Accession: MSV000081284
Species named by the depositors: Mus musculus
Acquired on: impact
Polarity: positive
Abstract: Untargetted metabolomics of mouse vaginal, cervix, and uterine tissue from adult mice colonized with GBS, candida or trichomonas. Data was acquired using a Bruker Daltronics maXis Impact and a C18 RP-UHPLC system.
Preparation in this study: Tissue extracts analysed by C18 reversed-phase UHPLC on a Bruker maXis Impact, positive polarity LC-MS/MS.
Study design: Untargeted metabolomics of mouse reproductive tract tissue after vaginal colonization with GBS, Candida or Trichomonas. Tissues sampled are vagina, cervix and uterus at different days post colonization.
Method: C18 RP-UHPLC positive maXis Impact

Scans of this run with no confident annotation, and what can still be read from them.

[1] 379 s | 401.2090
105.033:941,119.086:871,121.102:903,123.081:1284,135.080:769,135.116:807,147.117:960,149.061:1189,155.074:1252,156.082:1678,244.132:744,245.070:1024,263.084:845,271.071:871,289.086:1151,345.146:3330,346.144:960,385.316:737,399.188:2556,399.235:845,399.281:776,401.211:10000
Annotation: Losses from the precursor: C4H8 to 345.146. By mass alone: 156.082 C11H10N+, 147.117 C11H15+, 121.102 C9H13+, 119.086 C9H11+. No formula scored well. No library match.

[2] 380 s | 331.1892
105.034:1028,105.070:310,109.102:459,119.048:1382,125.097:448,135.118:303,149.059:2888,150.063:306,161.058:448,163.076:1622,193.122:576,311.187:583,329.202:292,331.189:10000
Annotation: Best ion formula, uncertain: C18H28NaO4+. Estimated probability 0.70.
Ranked candidates for C18H28O4 [M+Na]+: 2-(2-heptoxyethoxy)ethyl benzoate, CCCCCCCOCCOCCOC(=O)c1ccccc1 (33%); none of these (67%)
Peak assignments: m/z 331.189 precursor; m/z 163.076 C10H11O2+; m/z 161.058 C8H10NaO2+; m/z 149.059 C9H9O2+; m/z 135.118 C10H15+; m/z 125.097 C8H13O+; m/z 119.048 C6H8NaO+; m/z 109.102 C8H13+; m/z 105.070 C8H9+; m/z 105.034 C7H5O+

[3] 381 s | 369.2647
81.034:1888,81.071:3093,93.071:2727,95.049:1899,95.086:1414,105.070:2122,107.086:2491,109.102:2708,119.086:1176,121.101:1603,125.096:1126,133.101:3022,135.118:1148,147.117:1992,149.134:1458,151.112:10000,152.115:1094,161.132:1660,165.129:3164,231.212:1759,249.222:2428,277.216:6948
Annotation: Probably MG 18:3;O, C21H36O5, as [M+H]+. Estimated probability 0.73.
Peak assignments: m/z 277.216 C18H29O2+ (C3H8O3 lost); m/z 249.222 C17H29O+; m/z 231.212 C17H27+; m/z 165.129 C11H17O+; m/z 151.112 C10H15O+; m/z 149.134 C11H17+; m/z 147.117 C11H15+; m/z 135.118 C10H15+; m/z 133.101 C10H13+; m/z 121.101 C9H13+; m/z 119.086 C9H11+; m/z 109.102 C8H13+; m/z 107.086 C8H11+; m/z 105.070 C8H9+; m/z 95.086 C7H11+; m/z 95.049 C6H7O+; m/z 93.071 C7H9+; m/z 81.071 C6H9+; m/z 81.034 C5H5O+

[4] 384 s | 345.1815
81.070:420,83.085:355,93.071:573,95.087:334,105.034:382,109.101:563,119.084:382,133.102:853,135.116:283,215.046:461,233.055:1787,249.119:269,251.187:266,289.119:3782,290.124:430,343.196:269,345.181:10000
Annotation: Likely formula C15H31O5P ([M+Na]+, ion C15H31NaO5P+). Class: Organic phosphonic acids and derivatives. Estimated probability 0.73.
Ranked candidates for C15H31O5P [M+Na]+: butyl 3-dibutoxyphosphorylpropanoate, CCCCOC(=O)CCP(=O)(OCCCC)OCCCC (46%); butyl 2-dibutoxyphosphorylpropanoate, CCCCOC(=O)C(C)P(=O)(OCCCC)OCCCC (7%); none of these (47%)
Peak assignments: m/z 345.181 precursor; m/z 289.119 C11H23NaO5P+ (C4H8 lost); m/z 233.055 C7H15NaO5P+; m/z 215.046 C7H13NaO4P+; m/z 133.102 C10H13+; m/z 109.101 C8H13+; m/z 105.034 C7H5O+; m/z 95.087 C7H11+; m/z 93.071 C7H9+; m/z 83.085 C6H11+; m/z 81.070 C6H9+

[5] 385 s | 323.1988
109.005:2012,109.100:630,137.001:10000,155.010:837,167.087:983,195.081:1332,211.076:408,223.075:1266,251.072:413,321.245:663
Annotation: Likely formula C15H31O5P ([M+H]+, ion C15H32O5P+). This ion alone may not settle the call. Estimated probability 0.73.
Peak assignments: m/z 223.075 C8H16O5P+; m/z 155.010 C3H8O5P+; m/z 137.001 C3H6O4P+; m/z 109.005 C2H6O3P+

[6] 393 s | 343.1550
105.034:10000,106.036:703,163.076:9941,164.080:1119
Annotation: Tentatively Di(propylene glycol) dibenzoate, CC(COCC(C)OC(=O)c1ccccc1)OC(=O)c1ccccc1 (C20H22O5, [M+H]+). Estimated probability 0.61.
Ranked candidates for C20H22O5 [M+H]+: Di(propylene glycol) dibenzoate, CC(COCC(C)OC(=O)c1ccccc1)OC(=O)c1ccccc1 (61%); 2-(2-benzoyloxypropoxy)propyl benzoate, CC(COC(=O)c1ccccc1)OCC(C)OC(=O)c1ccccc1 (11%); 3-(3-benzoyloxypropoxy)propyl benzoate, O=C(OCCCOCCCOC(=O)c1ccccc1)c1ccccc1 (10%); 2-(1-benzoyloxypropan-2-yloxy)propyl benzoate, CC(COC(=O)c1ccccc1)OC(C)COC(=O)c1ccccc1 (9%); none of these (9%)
Peak assignments: m/z 163.076 C10H11O2+; m/z 105.034 C7H5O+

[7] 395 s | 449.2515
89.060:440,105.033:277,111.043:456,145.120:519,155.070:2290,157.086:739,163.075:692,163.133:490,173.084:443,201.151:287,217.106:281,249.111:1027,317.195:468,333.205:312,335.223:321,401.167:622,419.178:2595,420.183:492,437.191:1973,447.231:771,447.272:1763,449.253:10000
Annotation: By mass alone: 163.133 C8H19O3+, 89.060 C4H9O2+. No formula scored well. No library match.

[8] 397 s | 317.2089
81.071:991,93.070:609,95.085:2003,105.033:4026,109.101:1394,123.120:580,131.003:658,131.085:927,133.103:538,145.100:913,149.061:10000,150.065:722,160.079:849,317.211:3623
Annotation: Best ion formula, uncertain: C18H30NaO3+. This ion alone may not settle the call. Estimated probability 0.89.
Peak assignments: m/z 317.211 precursor; m/z 149.061 C9H9O2+; m/z 133.103 C10H13+; m/z 131.085 C10H11+; m/z 109.101 C8H13+; m/z 105.033 C5H6NaO+; m/z 95.085 C7H11+; m/z 93.070 C7H9+; m/z 81.071 C6H9+

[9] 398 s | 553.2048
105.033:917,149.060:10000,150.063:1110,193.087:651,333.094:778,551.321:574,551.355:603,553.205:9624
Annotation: Best ion formula, uncertain: C28H34NaO10+. Estimated probability 0.60.
Ranked candidates for C28H34O10 [M+Na]+: bis[2-(2-benzoyloxyethoxy)ethyl] hexanedioate, O=C(CCCCC(=O)OCCOCCOC(=O)c1ccccc1)OCCOCCOC(=O)c1ccccc1 (13%); none of these (87%)
Peak assignments: m/z 553.205 precursor; m/z 333.094 C15H18NaO7+; m/z 193.087 C11H13O3+; m/z 149.060 C9H9O2+; m/z 105.033 C7H5O+

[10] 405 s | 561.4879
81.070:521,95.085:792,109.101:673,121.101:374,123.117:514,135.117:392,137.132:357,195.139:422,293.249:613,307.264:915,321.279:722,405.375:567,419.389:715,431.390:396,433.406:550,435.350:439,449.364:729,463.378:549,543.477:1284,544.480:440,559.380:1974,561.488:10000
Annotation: Composition C36H65O4+; not identified further. Estimated probability 1.00.
Peak assignments: m/z 561.488 precursor; m/z 543.477 C36H63O3+ (H2O lost); m/z 463.378 C29H51O4+ (C7H14 lost); m/z 449.364 C28H49O4+; m/z 435.350 C27H47O4+; m/z 433.406 C29H53O2+; m/z 431.390 C29H51O2+; m/z 419.389 C28H51O2+; m/z 405.375 C27H49O2+; m/z 321.279 C21H37O2+; m/z 307.264 C20H35O2+; m/z 293.249 C19H33O2+; m/z 195.139 C12H19O2+; m/z 135.117 C10H15+; m/z 123.117 C9H15+; m/z 121.101 C9H13+; m/z 109.101 C8H13+; m/z 95.085 C7H11+; m/z 81.070 C6H9+

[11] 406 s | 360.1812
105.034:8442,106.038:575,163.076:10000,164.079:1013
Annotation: Tentatively Di(propylene glycol) dibenzoate, CC(COCC(C)OC(=O)c1ccccc1)OC(=O)c1ccccc1 (C20H22O5, [M+NH4]+). Estimated probability 0.63.
Ranked candidates for C20H22O5 [M+NH4]+: Di(propylene glycol) dibenzoate, CC(COCC(C)OC(=O)c1ccccc1)OC(=O)c1ccccc1 (63%); 2-(2-benzoyloxypropoxy)propyl benzoate, CC(COC(=O)c1ccccc1)OCC(C)OC(=O)c1ccccc1 (14%); 2-(1-benzoyloxypropan-2-yloxy)propyl benzoate, CC(COC(=O)c1ccccc1)OC(C)COC(=O)c1ccccc1 (6%); 3-(3-benzoyloxypropoxy)propyl benzoate, O=C(OCCCOCCCOC(=O)c1ccccc1)c1ccccc1 (4%); none of these (13%)
Peak assignments: m/z 163.076 C10H11O2+; m/z 105.034 C7H5O+

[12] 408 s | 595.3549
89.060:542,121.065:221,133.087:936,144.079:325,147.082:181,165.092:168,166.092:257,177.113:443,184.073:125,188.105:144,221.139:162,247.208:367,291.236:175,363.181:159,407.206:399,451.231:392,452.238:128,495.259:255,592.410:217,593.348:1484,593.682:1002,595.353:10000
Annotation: By mass alone: 133.087 C6H13O3+, 89.060 C4H9O2+. No formula scored well. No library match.

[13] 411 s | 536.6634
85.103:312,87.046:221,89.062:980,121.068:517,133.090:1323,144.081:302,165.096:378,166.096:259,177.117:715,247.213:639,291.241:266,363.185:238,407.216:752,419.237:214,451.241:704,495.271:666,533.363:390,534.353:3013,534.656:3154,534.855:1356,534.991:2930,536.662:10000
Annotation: By mass alone: 144.081 C10H10N+, 85.103 C6H13+. No formula scored well. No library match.

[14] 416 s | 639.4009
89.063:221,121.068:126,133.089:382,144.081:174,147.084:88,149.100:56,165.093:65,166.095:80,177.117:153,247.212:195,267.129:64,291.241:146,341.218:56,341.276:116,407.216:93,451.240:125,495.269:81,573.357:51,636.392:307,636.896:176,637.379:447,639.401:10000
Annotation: By mass alone: 165.093 C10H13O2+, 144.081 C10H10N+. No formula scored well. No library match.

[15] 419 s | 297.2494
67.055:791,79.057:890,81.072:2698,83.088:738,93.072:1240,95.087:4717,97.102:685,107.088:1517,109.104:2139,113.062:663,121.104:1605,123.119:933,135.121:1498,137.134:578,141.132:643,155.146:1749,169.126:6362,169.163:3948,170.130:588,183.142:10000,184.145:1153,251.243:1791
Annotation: By mass alone: 97.102 C7H13+, 67.055 C5H7+. No formula scored well. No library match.
